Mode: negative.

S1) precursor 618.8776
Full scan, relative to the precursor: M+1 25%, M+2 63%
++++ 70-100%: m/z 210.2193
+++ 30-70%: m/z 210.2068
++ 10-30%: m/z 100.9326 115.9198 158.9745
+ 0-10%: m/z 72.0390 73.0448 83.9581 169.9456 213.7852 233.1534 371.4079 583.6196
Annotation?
Reads as inorganic or metal-containing ion. A better scan would help confirm this. Estimated probability 0.78. RT = 423 s CE 30.

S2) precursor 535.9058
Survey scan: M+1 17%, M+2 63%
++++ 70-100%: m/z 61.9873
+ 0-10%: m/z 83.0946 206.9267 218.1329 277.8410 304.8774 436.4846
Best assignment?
Reads as inorganic or metal-containing ion. Estimated probability 0.65. RT = 415 s CE 30.

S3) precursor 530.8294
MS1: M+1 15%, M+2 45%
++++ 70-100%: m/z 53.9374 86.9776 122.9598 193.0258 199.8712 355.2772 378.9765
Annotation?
Reads as inorganic or metal-containing ion. Estimated probability 0.65. RT = 421 s CE 30.

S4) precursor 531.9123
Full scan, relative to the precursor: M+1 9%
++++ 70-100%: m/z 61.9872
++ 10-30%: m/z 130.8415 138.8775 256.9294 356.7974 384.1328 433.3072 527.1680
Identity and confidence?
Reads as inorganic or metal-containing ion. Estimated probability 0.65. RT = 423 s CE 30.

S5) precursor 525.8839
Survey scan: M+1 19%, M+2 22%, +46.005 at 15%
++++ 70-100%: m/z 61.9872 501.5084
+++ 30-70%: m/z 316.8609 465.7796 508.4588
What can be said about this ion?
Reads as inorganic or metal-containing ion. Estimated probability 0.65. RT = 413 s CE 30.

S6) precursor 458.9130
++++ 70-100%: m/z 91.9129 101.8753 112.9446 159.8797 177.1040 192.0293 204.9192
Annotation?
Reads as inorganic or metal-containing ion. Estimated probability 0.65. The spectrum may be mixed. RT = 424 s CE 30.

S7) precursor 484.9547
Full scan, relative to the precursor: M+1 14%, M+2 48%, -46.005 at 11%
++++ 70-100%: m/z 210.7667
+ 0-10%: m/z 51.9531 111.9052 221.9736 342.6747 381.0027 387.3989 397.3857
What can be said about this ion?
Reads as inorganic or metal-containing ion. Estimated probability 0.65. RT = 422 s CE 30.

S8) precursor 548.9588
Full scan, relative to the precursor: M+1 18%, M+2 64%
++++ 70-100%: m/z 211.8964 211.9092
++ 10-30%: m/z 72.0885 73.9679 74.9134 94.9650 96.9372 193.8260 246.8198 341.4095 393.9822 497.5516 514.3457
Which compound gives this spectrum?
Reads as inorganic or metal-containing ion. Estimated probability 0.65. RT = 413 s CE 30.

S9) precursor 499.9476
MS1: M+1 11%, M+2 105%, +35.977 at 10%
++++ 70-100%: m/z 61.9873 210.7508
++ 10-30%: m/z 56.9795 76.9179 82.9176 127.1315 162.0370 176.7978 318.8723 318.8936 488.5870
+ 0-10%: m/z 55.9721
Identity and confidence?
Reads as inorganic or metal-containing ion. Estimated probability 0.65. RT = 412 s CE 30.

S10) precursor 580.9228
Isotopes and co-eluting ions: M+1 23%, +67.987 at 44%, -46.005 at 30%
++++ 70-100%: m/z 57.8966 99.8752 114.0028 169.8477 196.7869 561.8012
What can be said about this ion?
Reads as inorganic or metal-containing ion. Estimated probability 0.65. RT = 427 s CE 30.

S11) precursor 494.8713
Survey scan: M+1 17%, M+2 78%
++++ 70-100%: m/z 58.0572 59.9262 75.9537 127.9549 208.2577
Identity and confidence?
Reads as inorganic or metal-containing ion. Estimated probability 0.65. RT = 424 s CE 30.

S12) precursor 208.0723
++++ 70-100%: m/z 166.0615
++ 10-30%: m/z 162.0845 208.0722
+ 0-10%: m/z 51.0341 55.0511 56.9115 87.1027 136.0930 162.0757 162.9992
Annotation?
Precursor loses C2H2O to 166.0615. Tentative formulas, best first: C9H10N3O3-, score 0.19. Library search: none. RT = 415 s CE 30.

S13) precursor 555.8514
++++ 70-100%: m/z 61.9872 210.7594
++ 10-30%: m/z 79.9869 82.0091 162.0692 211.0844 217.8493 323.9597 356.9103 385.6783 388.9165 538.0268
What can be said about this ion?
Reads as inorganic or metal-containing ion. Estimated probability 0.65. RT = 416 s CE 30.

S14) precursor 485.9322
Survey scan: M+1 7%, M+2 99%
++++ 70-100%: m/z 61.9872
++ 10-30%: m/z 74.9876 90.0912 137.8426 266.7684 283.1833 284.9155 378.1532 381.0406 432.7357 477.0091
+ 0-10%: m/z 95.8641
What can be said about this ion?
Reads as inorganic or metal-containing ion. Estimated probability 0.65. RT = 416 s CE 30.

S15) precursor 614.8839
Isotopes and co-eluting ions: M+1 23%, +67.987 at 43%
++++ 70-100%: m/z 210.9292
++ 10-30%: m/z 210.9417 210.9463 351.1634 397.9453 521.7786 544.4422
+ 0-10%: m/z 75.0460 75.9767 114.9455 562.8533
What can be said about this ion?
Reads as inorganic or metal-containing ion. Estimated probability 0.65. RT = 423 s CE 30.

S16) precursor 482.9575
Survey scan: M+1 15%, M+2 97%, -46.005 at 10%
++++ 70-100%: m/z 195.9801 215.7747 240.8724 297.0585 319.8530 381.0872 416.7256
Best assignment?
Reads as inorganic or metal-containing ion. Estimated probability 0.65. RT = 411 s CE 30.

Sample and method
Instrument: Thermo Q Exactive HF-X Orbitrap
Study design: Lipidomics of plasma lipoprotein fractions separated by size exclusion chromatography from transgenic mice carrying human PNPLA3 I148M or wild-type PNPLA3. The aim is to compare triglyceride abundance across VLDL fractions to assess VLDL secretion differences.
Run type: pooled QC
Method: reversed phase C30, polarity switching
Run details: chromatography: Reversed phase; Thermo Accucore C30 (150 x 2.1 mm, 2.6 µm); sec fraction: QC Pool; sample source: Plasma VLDL Fraction
Study: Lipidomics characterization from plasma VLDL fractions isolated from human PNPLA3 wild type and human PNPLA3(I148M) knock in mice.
